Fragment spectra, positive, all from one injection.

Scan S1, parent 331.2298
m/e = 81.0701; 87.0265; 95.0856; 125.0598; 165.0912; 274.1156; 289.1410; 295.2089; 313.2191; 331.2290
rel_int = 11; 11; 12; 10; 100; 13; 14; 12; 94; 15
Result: Likely formula C18H34O3S ([M+H]+, ion C18H35O3S+). This scan alone may not settle the call. RT 4.6 min.
Fragment ions: 331.2290: C18H35O3S+ precursor | 313.2191: C18H33O2S+ | 295.2089: C18H31OS+ | 165.0912: C10H13O2+ | 125.0598: C7H9O2+ | 95.0856: C7H11+ | 87.0265: C4H7S+ | 81.0701: C6H9+

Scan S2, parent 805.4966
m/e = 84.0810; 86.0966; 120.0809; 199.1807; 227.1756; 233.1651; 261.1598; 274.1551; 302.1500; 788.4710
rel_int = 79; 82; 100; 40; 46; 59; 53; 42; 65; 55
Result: Ion formula probably C43H65N8O7+. RT 4.7 min.
Fragment ions: 788.4710: C43H62N7O7+ | 302.1500: C16H20N3O3+ | 274.1551: C15H20N3O2+ | 261.1598: C15H21N2O2+ | 233.1651: C14H21N2O+ | 227.1756: C12H23N2O2+ | 199.1807: C11H23N2O+ | 120.0809: C8H10N+ | 86.0966: C5H12N+ | 84.0810: C5H10N+

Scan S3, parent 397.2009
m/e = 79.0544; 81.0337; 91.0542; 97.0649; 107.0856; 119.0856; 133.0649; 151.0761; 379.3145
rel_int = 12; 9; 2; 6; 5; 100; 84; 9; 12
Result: Composition C24H29O5+; not identified further. This scan alone may not settle the call. RT 4.8 min.
Fragment ions: 151.0761: C9H11O2+ | 133.0649: C9H9O+ | 119.0856: C9H11+ | 107.0856: C8H11+ | 97.0649: C6H9O+ | 81.0337: C5H5O+ | 79.0544: C6H7+
Possible structures for C24H30O6 [M+H-H2O]+ (probability): Dimethyldibenzylidene sorbitol, Cc1ccc(C2OC3COC(c4ccc(C)c(C)c4)OC3C(C(O)CO)O2)cc1C (0.17) | Cc1ccc(C)c(C2OC3COC(c4cc(C)ccc4C)OC3C(C(O)CO)O2)c1 (0.06) | something else (0.77)

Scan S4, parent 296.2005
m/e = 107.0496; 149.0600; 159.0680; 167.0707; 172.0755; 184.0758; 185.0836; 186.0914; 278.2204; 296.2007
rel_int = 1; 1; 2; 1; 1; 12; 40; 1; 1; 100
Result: Composition C20H26NO+; not identified further. This scan alone may not settle the call. RT 4.8 min.
Fragment ions: 296.2007: C20H26NO+ precursor | 185.0836: C12H11NO+• | 184.0758: C12H10NO+

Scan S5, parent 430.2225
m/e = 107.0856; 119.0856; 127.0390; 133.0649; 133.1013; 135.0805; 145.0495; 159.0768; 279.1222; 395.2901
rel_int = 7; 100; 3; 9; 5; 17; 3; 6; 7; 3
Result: Likely formula C24H28O6 ([M+NH4]+, ion C24H32NO6+). RT 4.8 min.
Fragment ions: 279.1222: C15H19O5+ | 135.0805: C9H11O+ | 133.1013: C10H13+ | 133.0649: C9H9O+ | 119.0856: C9H11+ | 107.0856: C8H11+

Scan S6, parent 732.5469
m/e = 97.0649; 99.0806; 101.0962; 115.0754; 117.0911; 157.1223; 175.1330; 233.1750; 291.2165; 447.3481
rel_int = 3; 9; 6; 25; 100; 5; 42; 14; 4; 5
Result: [M+NH4]+ of C36H74O13, probably PPG (12), CC(O)COC(C)COC(C)COC(C)COC(C)COC(C)COC(C)COC(C)COC(C)COC(C)COC(C)COC(C)CO. Class: Organooxygen compounds. RT 4.8 min.
Fragment ions: 233.1750: C12H25O4+ | 175.1330: C9H19O3+ | 157.1223: C9H17O2+ | 117.0911: C6H13O2+ | 115.0754: C6H11O2+ | 101.0962: C6H13O+ | 99.0806: C6H11O+
Possible structures for C36H74O13 [M+NH4]+ (probability): PPG (12), CC(O)COC(C)COC(C)COC(C)COC(C)COC(C)COC(C)COC(C)COC(C)COC(C)COC(C)COC(C)CO (0.89) | something else (0.11)

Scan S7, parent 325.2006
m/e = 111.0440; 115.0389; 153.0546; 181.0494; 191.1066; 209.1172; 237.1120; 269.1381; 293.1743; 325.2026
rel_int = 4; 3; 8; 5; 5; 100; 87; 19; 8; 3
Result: Likely formula C18H28O5 ([M+H]+, ion C18H29O5+). RT 4.9 min.
Fragment ions: 325.2026: C18H29O5+ precursor | 293.1743: C17H25O4+ | 269.1381: C14H21O5+ | 237.1120: C13H17O4+ | 209.1172: C12H17O3+ | 191.1066: C12H15O2+ | 181.0494: C9H9O4+ | 153.0546: C8H9O3+ | 111.0440: C6H7O2+

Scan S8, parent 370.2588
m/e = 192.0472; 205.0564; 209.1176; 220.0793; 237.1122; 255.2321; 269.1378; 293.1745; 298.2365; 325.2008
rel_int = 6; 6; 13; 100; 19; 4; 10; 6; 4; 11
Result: Composition C20H36NO5+; not identified further. This scan alone may not settle the call. Some main peaks are unassigned, so the spectrum may be mixed. RT 4.9 min.

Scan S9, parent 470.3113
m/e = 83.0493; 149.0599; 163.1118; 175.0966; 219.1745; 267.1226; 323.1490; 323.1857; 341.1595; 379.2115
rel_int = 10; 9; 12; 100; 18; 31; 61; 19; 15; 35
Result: Likely formula C25H40O7 ([M+NH4]+, ion C25H44NO7+). RT 5.0 min.
Fragment ions: 341.1595: C17H25O7+ | 323.1857: C18H27O5+ | 267.1226: C14H19O5+ | 219.1745: C15H23O+ | 175.0966: C8H15O4+ | 163.1118: C11H15O+ | 149.0599: C9H9O2+ | 83.0493: C5H7O+
Possible structures for C25H40O7 [M+NH4]+ (probability): CCC(=O)OCC(CO)(CO)COC(=O)CCc1cc(C(C)(C)C)c(O)c(C(C)(C)C)c1 (in silico) (0.20) | something else (0.80)

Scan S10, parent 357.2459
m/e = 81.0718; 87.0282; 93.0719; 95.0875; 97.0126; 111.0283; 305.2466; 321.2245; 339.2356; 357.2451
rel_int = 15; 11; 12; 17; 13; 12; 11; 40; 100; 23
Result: Ion formula probably C20H37O3S+. This scan alone may not settle the call. RT 5.0 min.
Fragment ions: 357.2451: C20H37O3S+ precursor | 339.2356: C20H35O2S+ | 321.2245: C20H33OS+ | 305.2466: C20H33O2+

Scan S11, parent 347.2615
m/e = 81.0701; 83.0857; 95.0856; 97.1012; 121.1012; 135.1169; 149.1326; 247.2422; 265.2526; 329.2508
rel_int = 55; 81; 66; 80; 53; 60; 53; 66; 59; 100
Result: Neutral losses: H2O to 329.2508. Ranked ion formulas (unconfirmed): C19H39O3S+ (score 0.70, explains 100%). If right, neutral C19H38O3S, [M+H]+. If C19H39O3S+: assigned ions: 329.2508 C19H37O2S+, 265.2526 C18H33O+, 247.2422 C18H31+, 149.1326 C11H17+, 135.1169 C10H15+, 121.1012 C9H13+, 97.1012 C7H13+, 95.0856 C7H11+, 83.0857 C6H11+, 81.0701 C6H9+. RT 5.0 min.

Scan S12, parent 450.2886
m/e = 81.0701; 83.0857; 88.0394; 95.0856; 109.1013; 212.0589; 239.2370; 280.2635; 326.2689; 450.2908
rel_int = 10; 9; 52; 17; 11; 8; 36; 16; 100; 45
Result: Likely formula C22H43NO6S ([M+H]+, ion C22H44NO6S+). RT 5.0 min.
Fragment ions: 450.2908: C22H44NO6S+ precursor | 326.2689: C19H36NO3+ | 280.2635: C18H34NO+ | 239.2370: C16H31O+ | 212.0589: C6H14NO5S+ | 109.1013: C8H13+ | 95.0856: C7H11+ | 88.0394: C3H6NO2+ | 83.0857: C6H11+ | 81.0701: C6H9+

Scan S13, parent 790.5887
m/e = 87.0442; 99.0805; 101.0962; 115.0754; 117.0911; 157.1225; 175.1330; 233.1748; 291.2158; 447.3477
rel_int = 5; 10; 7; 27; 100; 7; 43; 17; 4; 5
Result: [M+NH4]+ of C39H80O14, probably CC(O)COC(C)COC(C)COC(C)COC(C)COC(C)COC(C)COC(C)COC(C)COC(C)COC(C)COC(C)COC(C)CO. RT 5.1 min.
Fragment ions: 291.2158: C15H31O5+ | 233.1748: C12H25O4+ | 175.1330: C9H19O3+ | 157.1225: C9H17O2+ | 117.0911: C6H13O2+ | 115.0754: C6H11O2+ | 101.0962: C6H13O+ | 99.0805: C6H11O+ | 87.0442: C4H7O2+
Possible structures for C39H80O14 [M+NH4]+ (probability): CC(O)COC(C)COC(C)COC(C)COC(C)COC(C)COC(C)COC(C)COC(C)COC(C)COC(C)COC(C)COC(C)CO (0.76) | something else (0.24)

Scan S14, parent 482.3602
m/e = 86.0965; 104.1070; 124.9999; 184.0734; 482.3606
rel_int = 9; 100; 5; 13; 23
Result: Probably LPC O-16:0, C24H52NO6P, as [M+H]+. RT 5.1 min.
Fragment ions: 482.3606: C24H53NO6P+ precursor | 184.0734: C5H15NO4P+ | 124.9999: C2H6O4P+ | 104.1070: C5H14NO+ | 86.0965: C5H12N+

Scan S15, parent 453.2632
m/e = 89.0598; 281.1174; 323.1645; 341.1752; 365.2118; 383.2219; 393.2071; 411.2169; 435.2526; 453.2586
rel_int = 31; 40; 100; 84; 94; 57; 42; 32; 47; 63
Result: Neutral losses: H2O to 435.2526, C3H6 to 411.2169. Small ions: 89.0598 C4H9O2+. RT 5.2 min.

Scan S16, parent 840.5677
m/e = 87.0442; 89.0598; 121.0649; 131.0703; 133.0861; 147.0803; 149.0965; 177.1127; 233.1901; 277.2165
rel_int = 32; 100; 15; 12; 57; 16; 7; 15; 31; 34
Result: Likely formula C42H78O15 ([M+NH4]+, ion C42H82NO15+). RT 5.2 min.
Fragment ions: 277.2165: C18H29O2+ | 233.1901: C16H25O+ | 177.1127: C8H17O4+ | 149.0965: C10H13O+ | 147.0803: C10H11O+ | 133.0861: C6H13O3+ | 131.0703: C6H11O3+ | 121.0649: C8H9O+ | 89.0598: C4H9O2+ | 87.0442: C4H7O2+
Possible structures for C42H78O15 [M+NH4]+ (probability): Triton X-100.14, CC(C)(C)CC(C)(C)c1ccc(OCCOCCOCCOCCOCCOCCOCCOCCOCCOCCOCCOCCOCCOCCO)cc1 (0.30) | CCCCCCCCc1ccc(OCCOCCOCCOCCOCCOCCOCCOCCOCCOCCOCCOCCOCCOCCO)cc1 (0.15) | something else (0.55)

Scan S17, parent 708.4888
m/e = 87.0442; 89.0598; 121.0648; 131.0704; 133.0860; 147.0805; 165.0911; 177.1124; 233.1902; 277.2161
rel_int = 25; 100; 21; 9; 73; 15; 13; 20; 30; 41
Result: [M+NH4]+ of C36H66O12; best candidate, uncertain: Octoxynol-11, CC(C)(C)CC(C)(C)c1ccc(OCCOCCOCCOCCOCCOCCOCCOCCOCCOCCOCCO)cc1. RT 5.2 min.
Fragment ions: 277.2161: C18H29O2+ | 233.1902: C16H25O+ | 177.1124: C8H17O4+ | 165.0911: C10H13O2+ | 147.0805: C10H11O+ | 133.0860: C6H13O3+ | 131.0704: C6H11O3+ | 121.0648: C8H9O+ | 89.0598: C4H9O2+ | 87.0442: C4H7O2+
Possible structures for C36H66O12 [M+NH4]+ (probability): Octoxynol-11, CC(C)(C)CC(C)(C)c1ccc(OCCOCCOCCOCCOCCOCCOCCOCCOCCOCCOCCO)cc1 (0.58) | CCCCCCCCc1ccc(OCCOCCOCCOCCOCCOCCOCCOCCOCCOCCOCCO)cc1 (0.08) | something else (0.34)

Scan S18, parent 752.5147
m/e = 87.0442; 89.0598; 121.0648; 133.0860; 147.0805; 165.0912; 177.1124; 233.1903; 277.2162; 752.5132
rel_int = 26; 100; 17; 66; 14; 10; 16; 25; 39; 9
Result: [M+NH4]+ of C38H70O13; best candidate, uncertain: CC(C)(C)CC(C)(C)c1ccc(OCCOCCOCCOCCOCCOCCOCCOCCOCCOCCOCCOCCO)cc1. RT 5.2 min.
Fragment ions: 752.5132: C38H74NO13+ precursor | 277.2162: C18H29O2+ | 233.1903: C16H25O+ | 177.1124: C8H17O4+ | 165.0912: C10H13O2+ | 147.0805: C10H11O+ | 133.0860: C6H13O3+ | 121.0648: C8H9O+ | 89.0598: C4H9O2+ | 87.0442: C4H7O2+
Possible structures for C38H70O13 [M+NH4]+ (probability): CC(C)(C)CC(C)(C)c1ccc(OCCOCCOCCOCCOCCOCCOCCOCCOCCOCCOCCOCCO)cc1 (0.59) | CCCCCCCCc1ccc(OCCOCCOCCOCCOCCOCCOCCOCCOCCOCCOCCOCCO)cc1 (0.08) | something else (0.33)

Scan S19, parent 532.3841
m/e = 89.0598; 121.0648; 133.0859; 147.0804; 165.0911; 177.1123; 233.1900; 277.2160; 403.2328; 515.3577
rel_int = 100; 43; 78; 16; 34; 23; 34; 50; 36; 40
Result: [M+NH4]+ of C28H50O8, probably CC(C)(C)CC(C)(C)c1ccc(OCCOCCOCCOCCOCCOCCOCCO)cc1. Class: Benzene and substituted derivatives. RT 5.2 min.
Fragment ions: 515.3577: C28H51O8+ | 403.2328: C20H35O8+ | 277.2160: C18H29O2+ | 233.1900: C16H25O+ | 165.0911: C10H13O2+ | 147.0804: C10H11O+ | 121.0648: C8H9O+
Possible structures for C28H50O8 [M+NH4]+ (probability): CC(C)(C)CC(C)(C)c1ccc(OCCOCCOCCOCCOCCOCCOCCO)cc1 (0.74) | something else (0.26)

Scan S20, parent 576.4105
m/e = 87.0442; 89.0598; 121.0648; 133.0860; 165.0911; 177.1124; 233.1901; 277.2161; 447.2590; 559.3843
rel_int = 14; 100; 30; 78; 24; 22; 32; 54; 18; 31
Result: [M+NH4]+ of C30H54O9; best candidate, uncertain: Anapoe-X-114, CC(C)(C)CC(C)(C)c1ccc(OCCOCCOCCOCCOCCOCCOCCOCCO)cc1. RT 5.2 min.
Fragment ions: 559.3843: C30H55O9+ | 447.2590: C22H39O9+ | 277.2161: C18H29O2+ | 233.1901: C16H25O+ | 177.1124: C8H17O4+ | 165.0911: C10H13O2+ | 133.0860: C6H13O3+ | 121.0648: C8H9O+ | 89.0598: C4H9O2+ | 87.0442: C4H7O2+
Possible structures for C30H54O9 [M+NH4]+ (probability): Anapoe-X-114, CC(C)(C)CC(C)(C)c1ccc(OCCOCCOCCOCCOCCOCCOCCOCCO)cc1 (0.53) | CCCCCCCCc1ccc(OCCOCCOCCOCCOCCOCCOCCOCCO)cc1 (0.11) | something else (0.36)

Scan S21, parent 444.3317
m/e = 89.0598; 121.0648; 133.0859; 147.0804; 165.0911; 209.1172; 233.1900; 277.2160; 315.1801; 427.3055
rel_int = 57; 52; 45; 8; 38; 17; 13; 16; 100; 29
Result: [M+NH4]+ of C24H42O6, probably CC(C)(C)CC(C)(C)c1ccc(OCCOCCOCCOCCOCCO)cc1. Class: Benzene and substituted derivatives. RT 5.3 min.
Fragment ions: 427.3055: C24H43O6+ | 315.1801: C16H27O6+ | 233.1900: C16H25O+ | 209.1172: C12H17O3+ | 165.0911: C10H13O2+ | 147.0804: C10H11O+ | 121.0648: C8H9O+
Possible structures for C24H42O6 [M+NH4]+ (probability): CC(C)(C)CC(C)(C)c1ccc(OCCOCCOCCOCCOCCO)cc1 (0.77) | something else (0.23)

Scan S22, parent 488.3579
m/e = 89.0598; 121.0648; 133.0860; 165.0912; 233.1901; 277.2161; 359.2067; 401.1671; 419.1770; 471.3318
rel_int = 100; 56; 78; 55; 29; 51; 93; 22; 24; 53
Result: [M+NH4]+ of C26H46O7, probably CC(C)(C)CC(C)(C)c1ccc(OCCOCCOCCOCCOCCOCCO)cc1. RT 5.3 min.
Fragment ions: 471.3318: C26H47O7+ | 359.2067: C18H31O7+ | 233.1901: C16H25O+ | 165.0912: C10H13O2+ | 121.0648: C8H9O+
Possible structures for C26H46O7 [M+NH4]+ (probability): CC(C)(C)CC(C)(C)c1ccc(OCCOCCOCCOCCOCCOCCO)cc1 (0.77) | something else (0.23)

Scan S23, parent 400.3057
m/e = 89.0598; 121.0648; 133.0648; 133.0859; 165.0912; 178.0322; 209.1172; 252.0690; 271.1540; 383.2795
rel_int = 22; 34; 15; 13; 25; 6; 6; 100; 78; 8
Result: Composition C22H42NO5+; not identified further. RT 5.3 min.
Fragment ions: 383.2795: C22H39O5+ | 271.1540: C14H23O5+ | 209.1172: C12H17O3+ | 165.0912: C10H13O2+ | 133.0648: C9H9O+ | 121.0648: C8H9O+

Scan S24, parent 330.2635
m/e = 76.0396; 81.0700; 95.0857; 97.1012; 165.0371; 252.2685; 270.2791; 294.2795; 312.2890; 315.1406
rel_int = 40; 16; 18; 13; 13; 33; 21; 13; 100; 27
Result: Composition C18H36NO4+; not identified further. Class: Carboxylic acids and derivatives. RT 5.3 min.
Fragment ions: 252.2685: C17H34N+ | 97.1012: C7H13+ | 95.0857: C7H11+ | 81.0700: C6H9+ | 76.0396: C2H6NO2+

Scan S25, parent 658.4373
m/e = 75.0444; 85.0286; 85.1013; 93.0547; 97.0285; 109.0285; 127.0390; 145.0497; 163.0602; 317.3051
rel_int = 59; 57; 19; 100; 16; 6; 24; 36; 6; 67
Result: Ion formula probably C31H64NO13+. RT 5.3 min.
Fragment ions: 317.3051: C19H41O3+ | 163.0602: C6H11O5+ | 145.0497: C6H9O4+ | 127.0390: C6H7O3+ | 109.0285: C6H5O2+ | 97.0285: C5H5O2+ | 93.0547: C3H9O3+ | 85.1013: C6H13+ | 85.0286: C4H5O2+ | 75.0444: C3H7O2+

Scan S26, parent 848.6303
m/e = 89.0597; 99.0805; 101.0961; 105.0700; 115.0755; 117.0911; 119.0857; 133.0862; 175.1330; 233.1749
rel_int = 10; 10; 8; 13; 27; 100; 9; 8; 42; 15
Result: [M+NH4]+ of C42H86O15, probably CC(O)COC(C)COC(C)COC(C)COC(C)COC(C)COC(C)COC(C)COC(C)COC(C)COC(C)COC(C)COC(C)COC(C)CO. RT 5.3 min.
Fragment ions: 233.1749: C12H25O4+ | 175.1330: C9H19O3+ | 133.0862: C6H13O3+ | 119.0857: C9H11+ | 117.0911: C6H13O2+ | 115.0755: C6H11O2+ | 105.0700: C8H9+ | 101.0961: C6H13O+ | 99.0805: C6H11O+ | 89.0597: C4H9O2+
Possible structures for C42H86O15 [M+NH4]+ (probability): CC(O)COC(C)COC(C)COC(C)COC(C)COC(C)COC(C)COC(C)COC(C)COC(C)COC(C)COC(C)COC(C)COC(C)CO (0.77) | something else (0.23)

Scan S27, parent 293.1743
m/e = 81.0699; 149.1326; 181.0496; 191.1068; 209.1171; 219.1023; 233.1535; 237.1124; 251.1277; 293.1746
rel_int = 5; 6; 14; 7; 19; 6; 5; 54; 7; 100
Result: Likely formula C17H24O4 ([M+H]+, ion C17H25O4+). RT 5.3 min.
Fragment ions: 293.1746: C17H25O4+ precursor | 251.1277: C14H19O4+ | 237.1124: C13H17O4+ | 233.1535: C15H21O2+ | 219.1023: C13H15O3+ | 209.1171: C12H17O3+ | 191.1068: C12H15O2+ | 181.0496: C9H9O4+ | 149.1326: C11H17+ | 81.0699: C6H9+

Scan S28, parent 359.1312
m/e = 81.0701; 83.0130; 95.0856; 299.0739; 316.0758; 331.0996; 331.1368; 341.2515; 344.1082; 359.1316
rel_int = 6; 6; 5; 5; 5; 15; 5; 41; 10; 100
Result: Neutral losses: CO to 331.1368, C2H4 to 331.0996. Small ions: 95.0856 C7H11+, 83.0130 C4H3O2+, 81.0701 C6H9+. RT 5.3 min.

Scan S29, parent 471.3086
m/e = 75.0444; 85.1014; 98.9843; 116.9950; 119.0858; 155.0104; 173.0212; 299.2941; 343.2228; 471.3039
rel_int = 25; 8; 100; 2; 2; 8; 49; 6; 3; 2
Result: A weak lead: LPG O-16:0, C22H47O8P, [M+H]+. RT 5.4 min.
Fragment ions: 471.3039: C22H48O8P+ precursor | 299.2941: C19H39O2+ | 173.0212: C3H10O6P+ | 155.0104: C3H8O5P+ | 98.9843: H4O4P+ | 85.1014: C6H13+ | 75.0444: C3H7O2+

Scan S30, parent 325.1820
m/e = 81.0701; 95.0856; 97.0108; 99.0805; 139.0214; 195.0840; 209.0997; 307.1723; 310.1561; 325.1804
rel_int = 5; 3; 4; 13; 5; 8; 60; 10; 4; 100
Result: Neutral losses: H2O to 307.1723. Ranked ion formulas (unconfirmed): C18H29O3S+ (score 0.81, explains 79%). If C18H29O3S+: peaks explained: 307.1723 C18H27O2S+, 209.0997 C12H17OS+, 195.0840 C11H15OS+, 139.0214 C7H7OS+, 99.0805 C6H11O+, 97.0108 C5H5S+, 95.0856 C7H11+, 81.0701 C6H9+. RT 5.4 min.

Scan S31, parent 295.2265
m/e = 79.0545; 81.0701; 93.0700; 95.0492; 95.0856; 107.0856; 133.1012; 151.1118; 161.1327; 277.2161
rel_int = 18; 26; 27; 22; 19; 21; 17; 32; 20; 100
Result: A weak lead: FA 18:3;O, C18H30O3, [M+H]+. RT 5.4 min.
Fragment ions: 277.2161: C18H29O2+ | 161.1327: C12H17+ | 151.1118: C10H15O+ | 133.1012: C10H13+ | 107.0856: C8H11+ | 95.0856: C7H11+ | 95.0492: C6H7O+ | 93.0700: C7H9+ | 81.0701: C6H9+ | 79.0545: C6H7+

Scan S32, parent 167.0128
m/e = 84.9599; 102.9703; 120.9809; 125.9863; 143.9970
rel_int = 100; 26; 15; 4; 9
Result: Likely inorganic or metal-containing ion. RT 5.4 min.

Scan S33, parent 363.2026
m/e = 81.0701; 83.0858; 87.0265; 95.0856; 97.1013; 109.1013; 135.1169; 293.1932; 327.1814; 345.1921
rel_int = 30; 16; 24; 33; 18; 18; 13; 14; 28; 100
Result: Neutral losses: H2O to 345.1921, 2 H2O to 327.1814. Ranked ion formulas (unconfirmed): C18H27N4O4+ (score 0.54, explains 72%); C17H31O8+ (score 0.42, explains 72%). If right, neutral C18H26N4O4, [M+H]+. If C18H27N4O4+: assigned ions: 345.1921 C18H25N4O3+, 327.1814 C18H23N4O2+, 135.1169 C10H15+, 109.1013 C8H13+, 97.1013 C7H13+, 95.0856 C7H11+, 83.0858 C6H11+, 81.0701 C6H9+. RT 5.4 min.

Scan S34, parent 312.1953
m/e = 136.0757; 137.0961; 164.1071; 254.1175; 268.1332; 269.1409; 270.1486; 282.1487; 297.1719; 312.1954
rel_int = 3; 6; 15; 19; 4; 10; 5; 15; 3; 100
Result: [M+H]+ of C20H25NO2; a weak lead is CC1=CC(=O)C(C(C)C)=CC1=Nc1cc(C(C)C)c(O)cc1C or something close to it. RT 5.4 min.
Fragment ions: 312.1954: C20H26NO2+ precursor | 297.1719: C19H23NO2+• | 282.1487: C18H20NO2+ | 270.1486: C17H20NO2+ | 269.1409: C17H19NO2+• | 268.1332: C17H18NO2+ | 254.1175: C16H16NO2+ | 164.1071: C10H14NO+ | 137.0961: C9H13O+ | 136.0757: C8H10NO+
Possible structures for C20H25NO2 [M+H]+ (probability): CC1=CC(=O)C(C(C)C)=CC1=Nc1cc(C(C)C)c(O)cc1C (0.41) | something else (0.59)

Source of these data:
Source: Homo sapiens
Mass spectrometer: Q Exactive
Sample metadata: extract: methanol-water (1:1); material: tooth powder; method: C18 reverse phase, ESI positive, Q Exactive; clinical group: no disease reported
Project: phase2 1000 teeth
Accession: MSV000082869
